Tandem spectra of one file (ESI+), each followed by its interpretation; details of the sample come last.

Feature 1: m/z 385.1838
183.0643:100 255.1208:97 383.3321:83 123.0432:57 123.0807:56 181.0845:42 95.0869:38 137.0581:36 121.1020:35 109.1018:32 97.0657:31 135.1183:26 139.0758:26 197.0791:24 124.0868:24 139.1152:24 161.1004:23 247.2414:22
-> Ion C17H30NaO8+, likely [M+Na]+ of C17H30O8; structure open. This scan alone may not settle the call. RT = 10.4 min.
Peak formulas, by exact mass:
- 95.0869 C7H11+
- 97.0657 C6H9O+
- 109.1018 C8H13+
- 121.1020 C9H13+
- 135.1183 C10H15+
- 137.0581 C6H10NaO2+
- 139.0758 C8H11O2+
- 181.0845 C8H14NaO3+
- 197.0791 C8H14NaO4+ (C9H16O4 lost)
- 255.1208 C11H20NaO5+ (C6H10O3 lost)

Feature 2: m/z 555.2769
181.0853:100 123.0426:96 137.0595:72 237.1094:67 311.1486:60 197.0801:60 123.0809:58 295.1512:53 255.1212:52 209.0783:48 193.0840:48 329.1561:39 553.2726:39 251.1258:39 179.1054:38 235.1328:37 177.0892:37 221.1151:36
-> No annotation. RT = 10.3 min

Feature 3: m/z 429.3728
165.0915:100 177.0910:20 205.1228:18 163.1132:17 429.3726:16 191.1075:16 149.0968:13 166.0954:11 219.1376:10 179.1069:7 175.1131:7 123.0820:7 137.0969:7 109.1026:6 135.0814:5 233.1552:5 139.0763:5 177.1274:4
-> Ion C29H49O2+, likely [M+H]+ of C29H48O2; structure open. Class: Prenol lipids. RT = 10.4 min.
Peak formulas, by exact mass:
- 109.1026 C8H13+
- 135.0814 C9H11O+
- 137.0969 C9H13O+
- 139.0763 C8H11O2+
- 149.0968 C10H13O+
- 163.1132 C11H15O+
- 165.0915 C10H13O2+
- 175.1131 C12H15O+
- 177.0910 C11H13O2+
- 177.1274 C12H17O+
- 179.1069 C11H15O2+
- 191.1075 C12H15O2+
- 205.1228 C13H17O2+
- 219.1376 C14H19O2+
- 233.1552 C15H21O2+ (C14H28 lost)
- 429.3726 C29H49O2+ precursor
Structure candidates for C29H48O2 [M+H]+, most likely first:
- C=C(C)CCCC(C)CCCC(C)CCCC1(C)CCc2c(C)c(O)c(C)c(C)c2O1 (0.30)
- C=C(C)C(CCC(C)CCCC(C)C)CCC1(C)CCc2c(C)c(O)c(C)c(C)c2O1 (0.03)
- not listed (0.67)

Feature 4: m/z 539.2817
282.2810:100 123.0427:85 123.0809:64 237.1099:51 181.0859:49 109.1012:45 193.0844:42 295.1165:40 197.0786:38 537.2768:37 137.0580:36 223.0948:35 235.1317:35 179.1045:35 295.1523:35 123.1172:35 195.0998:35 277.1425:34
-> Low-mass fragments fit 123.1172 C9H15+. RT = 10.3 min

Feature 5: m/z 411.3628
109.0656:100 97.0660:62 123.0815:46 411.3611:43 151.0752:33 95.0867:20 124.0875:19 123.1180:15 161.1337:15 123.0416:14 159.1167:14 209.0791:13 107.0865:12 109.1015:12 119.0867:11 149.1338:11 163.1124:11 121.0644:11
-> Best ion formula, uncertain: C29H47O+. RT = 10.7 min.
Peak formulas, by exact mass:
- 95.0867 C7H11+
- 97.0660 C6H9O+
- 107.0865 C8H11+
- 109.0656 C7H9O+
- 109.1015 C8H13+
- 119.0867 C9H11+
- 121.0644 C8H9O+
- 123.1180 C9H15+
- 149.1338 C11H17+
- 159.1167 C12H15+
- 161.1337 C12H17+
- 163.1124 C11H15O+
- 411.3611 C29H47O+ precursor
Structure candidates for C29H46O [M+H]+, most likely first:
- CCC(=CCC(C)C)C(C)C1CCC2C3CCC4=CC(=O)CCC4(C)C3CCC12C (0.08)
- Stigmasta-4,22-dien-3-one, CCC(C=CC(C)C1CCC2C3CCC4=CC(=O)CCC4(C)C3CCC12C)C(C)C (0.07)
- C=C(CCC(C)C1CCC2C3CCC4=CC(=O)CCC4(C)C3CCC12C)C(C)(C)C (0.05)
- CC(C)=C(C)CCC(C)C1CCC2C3C(C)CC4=CC(=O)CCC4(C)C3CCC12C (0.04)
- C=C(CCC(C)C1CCC2C3CCC4=CC(=O)CCC4(C)C3CCC12C)C(C)CC (0.04)
- not listed (0.72)

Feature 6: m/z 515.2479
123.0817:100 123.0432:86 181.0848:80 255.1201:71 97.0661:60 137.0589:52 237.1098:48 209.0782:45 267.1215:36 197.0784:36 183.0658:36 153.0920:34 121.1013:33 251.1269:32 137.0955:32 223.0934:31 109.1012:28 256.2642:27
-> Best ion formula, uncertain: C21H35N6O9+. This spectrum alone may not be enough to confirm it. RT = 10.6 min.
Peak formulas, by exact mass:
- 97.0661 C6H9O+
- 109.1012 C8H13+
- 121.1013 C9H13+
- 153.0920 C9H13O2+
- 181.0848 C6H9N6O+

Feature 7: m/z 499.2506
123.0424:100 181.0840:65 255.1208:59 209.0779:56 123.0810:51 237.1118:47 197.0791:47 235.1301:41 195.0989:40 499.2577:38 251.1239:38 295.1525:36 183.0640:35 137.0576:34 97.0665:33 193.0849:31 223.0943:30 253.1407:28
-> Best ion formula, uncertain: C20H39N2O12+. This spectrum alone may not be enough to confirm it. RT = 10.2 min.
Peak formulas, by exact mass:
- 97.0665 C6H9O+
- 137.0576 C3H9N2O4+
- 181.0840 C5H13N2O5+
- 193.0849 C11H13O3+
- 195.0989 C6H15N2O5+
- 197.0791 C5H13N2O6+
- 223.0943 C7H15N2O6+
- 235.1301 C9H19N2O5+
- 237.1118 C13H17O4+
- 251.1239 C9H19N2O6+
- 253.1407 C9H21N2O6+
- 255.1208 C8H19N2O7+
- 295.1525 C11H23N2O7+

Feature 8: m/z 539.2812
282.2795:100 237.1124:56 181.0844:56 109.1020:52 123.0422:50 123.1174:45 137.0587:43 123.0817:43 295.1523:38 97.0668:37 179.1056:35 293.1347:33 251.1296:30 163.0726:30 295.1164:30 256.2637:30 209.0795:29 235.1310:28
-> Best ion formula, uncertain: C26H44NaO10+. This spectrum alone may not be enough to confirm it. RT = 10.2 min.
Peak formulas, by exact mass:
- 109.1020 C8H13+
- 123.1174 C9H15+
- 137.0587 C6H10NaO2+
- 163.0726 C8H12NaO2+
- 179.1056 C9H16NaO2+
- 181.0844 C8H14NaO3+
- 235.1310 C12H20NaO3+
- 251.1296 C14H19O4+
- 295.1523 C14H24NaO5+

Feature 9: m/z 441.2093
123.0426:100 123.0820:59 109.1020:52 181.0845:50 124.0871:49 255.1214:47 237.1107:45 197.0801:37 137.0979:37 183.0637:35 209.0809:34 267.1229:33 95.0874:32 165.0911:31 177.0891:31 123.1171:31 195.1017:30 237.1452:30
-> Ion C20H34NaO9+, likely [M+Na]+ of C20H34O9; structure open. This scan alone may not settle the call. RT = 10.3 min.
Peak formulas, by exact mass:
- 109.1020 C8H13+
- 123.1171 C9H15+
- 137.0979 C9H13O+
- 165.0911 C10H13O2+
- 177.0891 C9H14NaO2+
- 181.0845 C8H14NaO3+
- 183.0637 C7H12NaO4+
- 237.1107 C11H18NaO4+
- 237.1452 C12H22NaO3+

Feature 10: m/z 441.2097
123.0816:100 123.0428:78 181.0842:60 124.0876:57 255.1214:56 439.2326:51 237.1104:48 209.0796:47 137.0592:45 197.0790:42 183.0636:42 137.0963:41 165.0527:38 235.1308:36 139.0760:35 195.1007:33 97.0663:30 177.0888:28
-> Best ion formula, uncertain: C20H34NaO9+. This scan alone may not settle the call. RT = 10.5 min.
Peak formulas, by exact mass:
- 97.0663 C6H9O+
- 137.0963 C9H13O+
- 139.0760 C8H11O2+
- 165.0527 C7H10NaO3+
- 177.0888 C9H14NaO2+
- 181.0842 C8H14NaO3+
- 183.0636 C7H12NaO4+
- 197.0790 C8H14NaO4+
- 235.1308 C12H20NaO3+
- 237.1104 C11H18NaO4+

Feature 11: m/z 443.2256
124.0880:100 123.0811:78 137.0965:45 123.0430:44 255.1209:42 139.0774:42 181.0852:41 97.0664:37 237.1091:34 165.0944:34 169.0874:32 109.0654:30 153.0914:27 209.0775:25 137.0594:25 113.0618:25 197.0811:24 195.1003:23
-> Best ion formula, uncertain: C20H36NaO9+. This scan alone may not settle the call. RT = 10.9 min.
Peak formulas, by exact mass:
- 97.0664 C6H9O+
- 109.0654 C7H9O+
- 137.0594 C8H9O2+
- 137.0965 C9H13O+
- 153.0914 C9H13O2+
- 169.0874 C9H13O3+
- 195.1003 C9H16NaO3+
- 197.0811 C10H13O4+
- 237.1091 C11H18NaO4+
- 255.1209 C11H20NaO5+ (C9H16O4 lost)

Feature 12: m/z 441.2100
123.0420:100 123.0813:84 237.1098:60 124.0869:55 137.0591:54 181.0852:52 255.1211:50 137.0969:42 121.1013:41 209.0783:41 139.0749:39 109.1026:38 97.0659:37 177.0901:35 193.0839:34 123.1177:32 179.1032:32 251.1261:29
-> Best ion formula, uncertain: C20H34NaO9+. This scan alone may not settle the call. RT = 10.4 min.
Peak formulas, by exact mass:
- 97.0659 C6H9O+
- 109.1026 C8H13+
- 121.1013 C9H13+
- 123.1177 C9H15+
- 137.0969 C9H13O+
- 193.0839 C9H14NaO3+
- 237.1098 C11H18NaO4+
- 251.1261 C12H20NaO4+ (C8H14O5 lost)
- 255.1211 C11H20NaO5+ (C9H14O4 lost)

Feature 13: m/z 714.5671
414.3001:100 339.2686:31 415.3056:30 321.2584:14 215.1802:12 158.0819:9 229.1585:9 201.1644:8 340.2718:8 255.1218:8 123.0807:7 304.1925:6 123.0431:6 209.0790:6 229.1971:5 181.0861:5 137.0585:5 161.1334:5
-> Ion C44H76NO6+, likely [M+H]+ of C44H75NO6; structure open. Class: Steroids and steroid derivatives. RT = 10.9 min.
Peak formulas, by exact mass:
- 158.0819 C7H12NO3+
- 161.1334 C12H17+
- 181.0861 C10H13O3+
- 201.1644 C15H21+
- 215.1802 C16H23+
- 229.1585 C16H21O+
- 229.1971 C17H25+
- 255.1218 C13H19O5+
- 304.1925 C18H26NO3+
- 321.2584 C24H33+
- 339.2686 C24H35O+
- 414.3001 C26H40NO3+
Structure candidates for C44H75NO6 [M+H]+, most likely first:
- CCCCCCCCC=CCCCCCCCC(=O)OC1CCC2(C)C(CCC3C2CC(O)C2(C)C(C(C)CCC(=O)NCC(=O)O)CCC32)C1 (in silico) (0.14)
- not listed (0.86)

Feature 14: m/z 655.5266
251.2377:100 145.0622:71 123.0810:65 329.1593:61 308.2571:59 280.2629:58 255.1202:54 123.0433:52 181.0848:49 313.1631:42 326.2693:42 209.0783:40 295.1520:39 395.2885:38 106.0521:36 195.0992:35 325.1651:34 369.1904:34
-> Best ion formula, uncertain: C37H71N2O7+. RT = 10.8 min.
Peak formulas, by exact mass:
- 145.0622 C5H9N2O3+
- 195.0992 C6H15N2O5+
- 251.2377 C17H31O+
- 255.1202 C8H19N2O7+
- 280.2629 C18H34NO+
- 308.2571 C19H34NO2+
- 313.1631 C16H25O6+
- 325.1651 C17H25O6+
- 326.2693 C19H36NO3+
- 329.1593 C16H25O7+
Structure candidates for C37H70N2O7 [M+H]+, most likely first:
- CC(C)CCCCCCCCCCCC(=O)OC(CCCCCCCCCCCC(C)C)CC(=O)NCC(=O)NC(CO)C(=O)O (0.40)
- NAGlySer 15:0/17:0, CCCCCCCCCCCCCCC(=O)OC(CCCCCCCC)CCCCCCCC(=O)NCC(=O)NC(CO)C(=O)O (0.03)
- CCCC(C)CCCCCCCCCC(CC(=O)NCC(=O)NC(CO)C(=O)O)OC(=O)CCCCCCCCCCCC(C)C (0.03)
- not listed (0.54)

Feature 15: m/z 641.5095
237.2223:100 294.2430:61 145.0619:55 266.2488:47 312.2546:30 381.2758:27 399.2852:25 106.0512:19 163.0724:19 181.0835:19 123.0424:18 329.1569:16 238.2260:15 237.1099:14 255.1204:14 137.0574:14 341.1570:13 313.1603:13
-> Ion C36H69N2O7+, likely [M+H]+ of C36H68N2O7; structure open. Class: Carboxylic acids and derivatives. RT = 10.5 min.
Peak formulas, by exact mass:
- 106.0512 C3H8NO3+
- 137.0574 C3H9N2O4+
- 145.0619 C5H9N2O3+
- 163.0724 C5H11N2O4+
- 181.0835 C5H13N2O5+
- 237.1099 C8H17N2O6+
- 237.2223 C16H29O+
- 255.1204 C8H19N2O7+
- 266.2488 C17H32NO+
- 294.2430 C18H32NO2+
- 312.2546 C18H34NO3+
- 381.2758 C21H37N2O4+
- 399.2852 C21H39N2O5+
Structure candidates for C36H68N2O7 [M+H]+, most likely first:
- NAGlySer 15:0/16:0, CCCCCCCCCCCCCCC(=O)OC(CCCCCCCC)CCCCCCC(=O)NCC(=O)NC(CO)C(=O)O (0.23)
- CC(C)CCCCCCCCCCCC(=O)OC(CCCCCCCCCCC(C)C)CC(=O)NCC(=O)NC(CO)C(=O)O (0.18)
- Topostin D (D640), CCCCCCCCCCCCCC(CC(=O)NCC(=O)NC(CO)C(=O)O)OC(=O)CCCCCCCCCCCC(C)C (0.11)
- not listed (0.48)

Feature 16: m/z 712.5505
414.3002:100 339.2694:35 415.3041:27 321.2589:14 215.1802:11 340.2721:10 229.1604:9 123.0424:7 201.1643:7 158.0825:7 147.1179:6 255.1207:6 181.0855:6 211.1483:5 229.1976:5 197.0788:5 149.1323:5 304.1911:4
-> Tentatively CCCCCC=CCC=CCCCCCCCC(=O)OC1CCC2(C)C(CCC3C2CC(O)C2(C)C(C(C)CCC(=O)NCC(=O)O)CCC32)C1 or a related isomer (C44H73NO6, [M+H]+). Class: Steroids and steroid derivatives. RT = 10.4 min.
Peak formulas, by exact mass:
- 147.1179 C11H15+
- 149.1323 C11H17+
- 158.0825 C7H12NO3+
- 181.0855 C10H13O3+
- 201.1643 C15H21+
- 211.1483 C16H19+
- 215.1802 C16H23+
- 229.1604 C16H21O+
- 229.1976 C17H25+
- 304.1911 C18H26NO3+
- 321.2589 C24H33+
- 339.2694 C24H35O+
- 414.3002 C26H40NO3+
Structure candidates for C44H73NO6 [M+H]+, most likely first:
- CCCCCC=CCC=CCCCCCCCC(=O)OC1CCC2(C)C(CCC3C2CC(O)C2(C)C(C(C)CCC(=O)NCC(=O)O)CCC32)C1 (0.57)
- not listed (0.43)

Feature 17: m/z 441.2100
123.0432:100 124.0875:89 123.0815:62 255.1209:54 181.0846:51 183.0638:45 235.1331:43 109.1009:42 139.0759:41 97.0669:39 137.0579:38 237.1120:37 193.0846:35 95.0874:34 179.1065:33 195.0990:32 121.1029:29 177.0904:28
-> Ion C20H34NaO9+, likely [M+Na]+ of C20H34O9; structure open. This scan alone may not settle the call. RT = 10.5 min.
Peak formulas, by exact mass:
- 109.1009 C8H13+
- 121.1029 C9H13+
- 137.0579 C6H10NaO2+
- 139.0759 C8H11O2+
- 181.0846 C8H14NaO3+
- 183.0638 C7H12NaO4+
- 193.0846 C9H14NaO3+
- 195.0990 C9H16NaO3+
- 255.1209 C11H20NaO5+ (C9H14O4 lost)

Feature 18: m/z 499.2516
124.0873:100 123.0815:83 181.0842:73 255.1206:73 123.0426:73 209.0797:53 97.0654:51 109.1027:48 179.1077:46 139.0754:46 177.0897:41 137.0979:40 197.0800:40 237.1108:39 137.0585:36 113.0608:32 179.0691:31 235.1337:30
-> Best ion formula, uncertain: C23H40NaO10+. RT = 10.7 min.
Peak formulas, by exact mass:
- 97.0654 C6H9O+
- 109.1027 C8H13+
- 113.0608 C6H9O2+
- 137.0585 C6H10NaO2+
- 137.0979 C9H13O+
- 139.0754 C8H11O2+
- 177.0897 C9H14NaO2+
- 179.0691 C8H12NaO3+
- 179.1077 C11H15O2+
- 181.0842 C8H14NaO3+
- 235.1337 C14H19O3+
- 237.1108 C11H18NaO4+
- 255.1206 C11H20NaO5+

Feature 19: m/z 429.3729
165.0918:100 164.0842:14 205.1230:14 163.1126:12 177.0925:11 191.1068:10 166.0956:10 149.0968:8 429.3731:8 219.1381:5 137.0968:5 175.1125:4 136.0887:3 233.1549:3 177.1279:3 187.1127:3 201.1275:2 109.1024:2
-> Ion C29H49O2+, likely [M+H]+ of C29H48O2; structure open. RT = 10.9 min.
Peak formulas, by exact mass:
- 137.0968 C9H13O+
- 149.0968 C10H13O+
- 163.1126 C11H15O+
- 165.0918 C10H13O2+
- 177.0925 C11H13O2+
- 191.1068 C12H15O2+
- 205.1230 C13H17O2+
- 219.1381 C14H19O2+
- 429.3731 C29H49O2+ precursor
Structure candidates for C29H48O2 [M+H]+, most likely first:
- C=C(C)CCCC(C)CCCC(C)CCCC1(C)CCc2c(C)c(O)c(C)c(C)c2O1 (0.30)
- C=C(C)C(CCC(C)CCCC(C)C)CCC1(C)CCc2c(C)c(O)c(C)c(C)c2O1 (0.03)
- not listed (0.67)

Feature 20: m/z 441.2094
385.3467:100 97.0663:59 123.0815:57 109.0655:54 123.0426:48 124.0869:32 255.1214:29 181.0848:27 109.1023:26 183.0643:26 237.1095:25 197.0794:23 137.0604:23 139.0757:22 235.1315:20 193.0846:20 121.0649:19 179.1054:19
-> Ion C20H34NaO9+, likely [M+Na]+ of C20H34O9; structure open. This scan alone may not settle the call. RT = 10.7 min.
Peak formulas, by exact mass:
- 97.0663 C6H9O+
- 109.0655 C7H9O+
- 109.1023 C8H13+
- 121.0649 C8H9O+
- 137.0604 C8H9O2+
- 139.0757 C8H11O2+
- 179.1054 C9H16NaO2+
- 181.0848 C8H14NaO3+
- 193.0846 C9H14NaO3+
- 197.0794 C8H14NaO4+
- 235.1315 C12H20NaO3+
- 237.1095 C11H18NaO4+

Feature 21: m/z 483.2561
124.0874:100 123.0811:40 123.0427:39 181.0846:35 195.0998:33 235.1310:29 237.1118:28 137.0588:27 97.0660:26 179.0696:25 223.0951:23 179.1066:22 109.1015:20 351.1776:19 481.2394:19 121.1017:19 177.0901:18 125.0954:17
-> Low-mass fragments fit 121.1017 C9H13+, 109.1015 C8H13+. Candidate ion formulas, none certain: C23H40NaO9+ (100% of fragment height). RT = 10.8 min

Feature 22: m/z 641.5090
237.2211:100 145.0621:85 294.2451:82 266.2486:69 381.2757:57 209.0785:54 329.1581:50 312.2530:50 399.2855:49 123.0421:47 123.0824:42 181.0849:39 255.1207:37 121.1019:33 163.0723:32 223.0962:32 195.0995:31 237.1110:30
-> Ion C36H69N2O7+, likely [M+H]+ of C36H68N2O7; structure open. Class: Carboxylic acids and derivatives. RT = 10.5 min.
Peak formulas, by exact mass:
- 121.1019 C9H13+
- 145.0621 C5H9N2O3+
- 163.0723 C5H11N2O4+
- 195.0995 C6H15N2O5+
- 223.0962 C12H15O4+
- 237.2211 C16H29O+
- 255.1207 C8H19N2O7+
- 266.2486 C17H32NO+
- 294.2451 C18H32NO2+
- 312.2530 C18H34NO3+
- 329.1581 C16H25O7+
- 381.2757 C21H37N2O4+
- 399.2855 C21H39N2O5+
Structure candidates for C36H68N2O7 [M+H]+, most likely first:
- NAGlySer 15:0/16:0, CCCCCCCCCCCCCCC(=O)OC(CCCCCCCC)CCCCCCC(=O)NCC(=O)NC(CO)C(=O)O (0.23)
- CC(C)CCCCCCCCCCCC(=O)OC(CCCCCCCCCCC(C)C)CC(=O)NCC(=O)NC(CO)C(=O)O (0.18)
- Topostin D (D640), CCCCCCCCCCCCCC(CC(=O)NCC(=O)NC(CO)C(=O)O)OC(=O)CCCCCCCCCCCC(C)C (0.11)
- not listed (0.48)

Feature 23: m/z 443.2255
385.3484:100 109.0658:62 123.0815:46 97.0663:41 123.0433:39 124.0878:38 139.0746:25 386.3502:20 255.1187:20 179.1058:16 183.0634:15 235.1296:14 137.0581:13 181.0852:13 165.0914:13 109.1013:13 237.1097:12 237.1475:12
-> Best ion formula, uncertain: C20H36NaO9+. This scan alone may not settle the call. RT = 10.7 min.
Peak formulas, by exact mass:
- 97.0663 C6H9O+
- 109.0658 C7H9O+
- 109.1013 C8H13+
- 137.0581 C6H10NaO2+
- 165.0914 C10H13O2+
- 183.0634 C7H12NaO4+
- 235.1296 C12H20NaO3+
- 237.1097 C11H18NaO4+

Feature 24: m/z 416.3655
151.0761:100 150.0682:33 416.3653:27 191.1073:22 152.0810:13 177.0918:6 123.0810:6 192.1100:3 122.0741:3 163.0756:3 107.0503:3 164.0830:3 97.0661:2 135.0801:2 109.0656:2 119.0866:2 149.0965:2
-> Candidate ion formulas, none certain: C24H51NO2P+ (89% of fragment height). RT = 10.7 min

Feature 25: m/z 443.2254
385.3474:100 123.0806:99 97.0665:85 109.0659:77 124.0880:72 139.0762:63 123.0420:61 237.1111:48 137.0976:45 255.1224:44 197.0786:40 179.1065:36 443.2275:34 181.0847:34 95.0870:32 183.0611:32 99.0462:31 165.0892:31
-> Best ion formula, uncertain: C20H36NaO9+. This scan alone may not settle the call. RT = 10.7 min.
Peak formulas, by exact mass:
- 95.0870 C7H11+
- 97.0665 C6H9O+
- 109.0659 C7H9O+
- 137.0976 C9H13O+
- 139.0762 C8H11O2+
- 165.0892 C8H14NaO2+
- 181.0847 C8H14NaO3+
- 197.0786 C8H14NaO4+
- 443.2275 C20H36NaO9+ precursor

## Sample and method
Species named by the depositors: Homo sapiens
Mass spectrometer: maXis
Extract: ethanol
Method: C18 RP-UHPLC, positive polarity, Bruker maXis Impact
Study: CIAO C18-LC-MS/MS Positive Polarity
Tags: fecal, plasma, food
Accession: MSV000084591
